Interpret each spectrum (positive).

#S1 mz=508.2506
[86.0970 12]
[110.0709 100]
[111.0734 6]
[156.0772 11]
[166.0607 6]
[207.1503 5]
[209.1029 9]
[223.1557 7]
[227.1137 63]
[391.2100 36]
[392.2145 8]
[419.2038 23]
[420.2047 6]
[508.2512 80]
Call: Ion C22H34N7O7+, likely [M+H]+ of C22H33N7O7; structure open. Likely class: Polypeptides. Retention time: 2.2 min.
Chance of each structure for C22H33N7O7 [M+H]+: CC(C)CC(NC(=O)CNC(=O)C1CCC(=O)N1)C(=O)NC(Cc1cnc[nH]1)C(=O)NC(C)C(=O)O (in silico) 12% | CCC(C)C(NC(=O)CNC(=O)C1CCC(=O)N1)C(=O)NC(Cc1cnc[nH]1)C(=O)NC(C)C(=O)O (in silico) 7% | other 81%
Peaks: 86.0970: C5H12N+ | 110.0709: C5H8N3+ | 156.0772: C6H10N3O2+ | 166.0607: C7H8N3O2+ | 209.1029: C9H13N4O2+ | 223.1557: C11H19N4O+ | 227.1137: C9H15N4O3+ | 419.2038: C19H27N6O5+ | 508.2512: precursor

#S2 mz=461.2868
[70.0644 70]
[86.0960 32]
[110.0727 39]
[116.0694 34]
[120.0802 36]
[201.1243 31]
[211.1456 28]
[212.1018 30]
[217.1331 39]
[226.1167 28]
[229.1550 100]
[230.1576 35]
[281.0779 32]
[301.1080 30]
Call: By mass alone: 120.0802 C8H10N+, 86.0960 C5H12N+, 70.0644 C4H8N+. Commonly read as 120.0802 (phenylalanine immonium), 86.0960 (leucine or isoleucine immonium), 70.0644 (proline immonium), though other structures fit. Retention time: 3.0 min.

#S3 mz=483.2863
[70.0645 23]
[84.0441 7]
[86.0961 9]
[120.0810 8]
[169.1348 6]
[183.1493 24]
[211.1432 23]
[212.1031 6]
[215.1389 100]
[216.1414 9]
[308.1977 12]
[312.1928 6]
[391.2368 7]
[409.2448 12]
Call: By mass alone: 120.0810 C8H10N+, 86.0961 C5H12N+, 84.0441 C4H6NO+, 70.0645 C4H8N+. Commonly read as 70.0645 (proline immonium), though other structures fit. Retention time: 3.1 min.

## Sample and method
Mass spectrometer: impact
Time: 72 h
Setting: static 24-well plate, 37 C
Run type: medium control
Medium: LB
Dataset: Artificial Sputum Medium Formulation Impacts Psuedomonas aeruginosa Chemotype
Keywords: artificial sputum medium, ASM, Biofilm
